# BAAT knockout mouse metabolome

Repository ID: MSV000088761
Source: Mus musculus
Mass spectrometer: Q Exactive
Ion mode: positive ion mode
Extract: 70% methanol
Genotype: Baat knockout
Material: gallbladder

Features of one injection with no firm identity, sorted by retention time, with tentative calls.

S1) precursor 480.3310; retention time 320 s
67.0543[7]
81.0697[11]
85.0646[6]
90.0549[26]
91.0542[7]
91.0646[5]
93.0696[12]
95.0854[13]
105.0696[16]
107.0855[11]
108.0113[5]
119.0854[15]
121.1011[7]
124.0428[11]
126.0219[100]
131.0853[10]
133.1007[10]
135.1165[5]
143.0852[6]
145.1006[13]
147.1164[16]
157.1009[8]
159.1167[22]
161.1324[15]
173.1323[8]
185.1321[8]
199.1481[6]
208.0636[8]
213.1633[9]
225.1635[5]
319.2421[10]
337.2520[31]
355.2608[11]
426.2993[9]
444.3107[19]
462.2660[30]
Best ion formula, uncertain: C27H46NO6+. Class: Steroids and steroid derivatives. (p = 0.80).
Annotated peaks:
  444.3107 C27H42NO4+ loss of 2 H2O
  426.2993 C27H40NO3+ loss of 3 H2O
  337.2520 C24H33O+
  319.2421 C24H31+
  225.1635 C17H21+
  213.1633 C16H21+
  199.1481 C15H19+
  185.1321 C14H17+
  173.1323 C13H17+
  161.1324 C12H17+
  157.1009 C12H13+
  147.1164 C11H15+
  143.0852 C11H11+
  135.1165 C10H15+
  131.0853 C10H11+
  119.0854 C9H11+
  107.0855 C8H11+
  105.0696 C8H9+
  95.0854 C7H11+
  93.0696 C7H9+
  91.0542 C7H7+
  90.0549 C3H8NO2+
  85.0646 C5H9O+
  81.0697 C6H9+
  67.0543 C5H7+

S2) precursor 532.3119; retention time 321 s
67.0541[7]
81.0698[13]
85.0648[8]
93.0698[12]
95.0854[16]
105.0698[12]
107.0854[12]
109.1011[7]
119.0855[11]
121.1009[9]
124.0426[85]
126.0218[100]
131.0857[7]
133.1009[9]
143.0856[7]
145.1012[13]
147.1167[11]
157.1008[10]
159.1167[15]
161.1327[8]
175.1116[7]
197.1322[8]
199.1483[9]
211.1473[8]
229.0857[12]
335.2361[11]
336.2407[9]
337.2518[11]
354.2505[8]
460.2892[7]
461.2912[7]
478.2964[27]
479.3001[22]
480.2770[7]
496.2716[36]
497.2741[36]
Ion C26H47N2O7S+, likely [M+NH4]+ of C26H43NO7S; structure open. Class: Steroids and steroid derivatives. What was isolated is the M+1 isotope of that ion. (p = 0.90)

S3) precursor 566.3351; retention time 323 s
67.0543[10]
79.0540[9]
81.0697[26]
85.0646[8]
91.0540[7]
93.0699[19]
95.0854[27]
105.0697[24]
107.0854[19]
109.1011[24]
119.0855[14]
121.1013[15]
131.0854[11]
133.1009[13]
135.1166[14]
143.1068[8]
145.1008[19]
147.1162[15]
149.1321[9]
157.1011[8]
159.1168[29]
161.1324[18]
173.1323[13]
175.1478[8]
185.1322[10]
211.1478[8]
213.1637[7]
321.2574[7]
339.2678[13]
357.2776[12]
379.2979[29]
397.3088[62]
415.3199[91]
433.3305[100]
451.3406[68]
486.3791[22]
The ion is C27H52NO9S+. Class: Steroids and steroid derivatives. (p = 0.98).
Annotated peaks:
  486.3791 C27H52NO6+ loss of SO3
  357.2776 C24H37O2+
  339.2678 C24H35O+
  321.2574 C24H33+
  213.1637 C16H21+
  211.1478 C16H19+
  185.1322 C14H17+
  175.1478 C13H19+
  173.1323 C13H17+
  161.1324 C12H17+
  157.1011 C12H13+
  149.1321 C11H17+
  147.1162 C11H15+
  143.1068 C8H15O2+
  135.1166 C10H15+
  131.0854 C10H11+
  119.0855 C9H11+
  109.1011 C8H13+
  107.0854 C8H11+
  105.0697 C8H9+
  95.0854 C7H11+
  93.0699 C7H9+
  91.0540 C7H7+
  85.0646 C5H9O+
  81.0697 C6H9+
  79.0540 C6H7+
  67.0543 C5H7+

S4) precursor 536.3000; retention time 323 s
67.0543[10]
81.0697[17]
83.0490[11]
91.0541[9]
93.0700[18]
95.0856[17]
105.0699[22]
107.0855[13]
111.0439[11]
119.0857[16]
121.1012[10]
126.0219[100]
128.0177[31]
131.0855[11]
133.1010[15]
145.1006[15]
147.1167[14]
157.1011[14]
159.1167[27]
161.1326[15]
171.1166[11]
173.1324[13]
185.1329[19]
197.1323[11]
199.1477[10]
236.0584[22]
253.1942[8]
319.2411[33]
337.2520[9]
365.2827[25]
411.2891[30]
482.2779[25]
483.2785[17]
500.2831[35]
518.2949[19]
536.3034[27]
Low-mass fragments fit 173.1324 C13H17+, 171.1166 C13H15+, 161.1326 C12H17+, 157.1011 C12H13+, 147.1167 C11H15+, 131.0855 C10H11+, 119.0857 C9H11+, 111.0439 C6H7O2+, 107.0855 C8H11+, 105.0699 C8H9+, 95.0856 C7H11+, 93.0700 C7H9+, 91.0541 C7H7+, 83.0490 C5H7O+, 81.0697 C6H9+, 67.0543 C5H7+.

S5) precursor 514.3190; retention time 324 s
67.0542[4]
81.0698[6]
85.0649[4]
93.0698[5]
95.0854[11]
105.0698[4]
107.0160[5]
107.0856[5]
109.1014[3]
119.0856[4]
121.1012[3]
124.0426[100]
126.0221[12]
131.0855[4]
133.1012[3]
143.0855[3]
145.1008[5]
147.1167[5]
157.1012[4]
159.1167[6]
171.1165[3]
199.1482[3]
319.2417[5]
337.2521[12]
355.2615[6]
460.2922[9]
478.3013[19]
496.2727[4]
Best ion formula, uncertain: C27H48NO6S+. (p = 0.66).
Structure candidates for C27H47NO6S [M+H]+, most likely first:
  CC(CCC(=O)NCCS(C)(=O)=O)C1CCC2C3C(O)C(O)C4CC(O)CCC4(C)C3CCC12C (in silico), p=0.12
  none of these, p=0.88
Annotated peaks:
  355.2615 C24H35O2+
  337.2521 C24H33O+
  319.2417 C24H31+
  157.1012 C12H13+
  147.1167 C11H15+
  131.0855 C10H11+
  126.0221 C2H8NO3S+
  124.0426 C3H10NO2S+
  107.0856 C8H11+
  107.0160 C3H7O2S+
  95.0854 C7H11+
  93.0698 C7H9+
  81.0698 C6H9+

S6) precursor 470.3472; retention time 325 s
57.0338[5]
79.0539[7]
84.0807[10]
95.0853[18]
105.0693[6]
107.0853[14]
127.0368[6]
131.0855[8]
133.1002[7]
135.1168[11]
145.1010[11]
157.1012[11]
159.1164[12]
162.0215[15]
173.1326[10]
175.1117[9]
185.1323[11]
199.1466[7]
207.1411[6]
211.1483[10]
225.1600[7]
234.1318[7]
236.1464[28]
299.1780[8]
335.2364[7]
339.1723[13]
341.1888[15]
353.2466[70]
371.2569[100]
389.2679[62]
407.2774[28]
Ion C26H48NO6+, likely [M+NH4]+ of C26H44O6; structure open. (p = 0.70).
Annotated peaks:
  407.2774 C24H39O5+ loss of C2H9NO
  389.2679 C24H37O4+ loss of C2H11NO2
  371.2569 C24H35O3+ loss of C2H13NO3
  353.2466 C24H33O2+
  211.1483 C16H19+
  185.1323 C14H17+
  175.1117 C12H15O+
  173.1326 C13H17+
  157.1012 C12H13+
  135.1168 C10H15+
  131.0855 C10H11+
  107.0853 C8H11+
  105.0693 C8H9+
  95.0853 C7H11+
  79.0539 C6H7+
  57.0338 C3H5O+

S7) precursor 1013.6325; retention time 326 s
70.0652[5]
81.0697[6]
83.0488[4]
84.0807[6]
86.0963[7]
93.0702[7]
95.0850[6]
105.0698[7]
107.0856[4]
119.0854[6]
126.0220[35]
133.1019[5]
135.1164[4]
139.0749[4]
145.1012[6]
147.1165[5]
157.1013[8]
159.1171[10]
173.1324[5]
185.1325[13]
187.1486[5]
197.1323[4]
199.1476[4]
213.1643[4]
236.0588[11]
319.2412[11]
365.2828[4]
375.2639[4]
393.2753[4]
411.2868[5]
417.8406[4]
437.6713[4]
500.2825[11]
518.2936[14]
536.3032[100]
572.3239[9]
Best ion formula, uncertain: C54H90N2NaO14+. This ion alone may not settle the call. Some main peaks are unassigned, so the spectrum may be mixed.

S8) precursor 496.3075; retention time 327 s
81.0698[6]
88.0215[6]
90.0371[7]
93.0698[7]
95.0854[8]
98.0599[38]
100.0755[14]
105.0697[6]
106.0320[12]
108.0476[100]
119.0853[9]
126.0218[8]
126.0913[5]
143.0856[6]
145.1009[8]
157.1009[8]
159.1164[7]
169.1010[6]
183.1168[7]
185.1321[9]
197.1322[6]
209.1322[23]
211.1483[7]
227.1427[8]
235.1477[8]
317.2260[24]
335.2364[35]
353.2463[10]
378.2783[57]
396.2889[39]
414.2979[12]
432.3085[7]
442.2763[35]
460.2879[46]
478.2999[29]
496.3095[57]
Ion C27H46NO5S+, likely [M+H]+ of C27H45NO5S; structure open. Class: Steroids and steroid derivatives. (p = 0.86).
Structure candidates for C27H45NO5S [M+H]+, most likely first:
  CC(CCC(=O)NCCS(C)=O)C1CCC2C3C(=O)CC4CC(O)CCC4(C)C3CC(O)C12C, p=0.30
  none of these, p=0.70
Annotated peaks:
  496.3095 C27H46NO5S+ (precursor)
  478.2999 C27H44NO4S+ loss of H2O
  460.2879 C27H42NO3S+ loss of 2 H2O
  442.2763 C27H40NO2S+ loss of 3 H2O
  432.3085 C26H42NO4+ loss of CH4OS
  414.2979 C26H40NO3+ loss of CH6O2S
  396.2889 C26H38NO2+
  378.2783 C26H36NO+
  353.2463 C24H33O2+
  335.2364 C24H31O+
  317.2260 C24H29+
  235.1477 C18H19+
  227.1427 C16H19O+
  211.1483 C16H19+
  209.1322 C16H17+
  197.1322 C15H17+
  185.1321 C14H17+
  183.1168 C14H15+
  169.1010 C13H13+
  157.1009 C12H13+
  143.0856 C11H11+
  126.0913 C7H12NO+
  126.0218 C2H8NO3S+
  119.0853 C9H11+
  108.0476 C3H10NOS+
  106.0320 C3H8NOS+
  105.0697 C8H9+
  100.0755 C5H10NO+
  98.0599 C5H8NO+
  95.0854 C7H11+
  93.0698 C7H9+
  90.0371 C3H8NS+
  88.0215 C3H6NS+
  81.0698 C6H9+
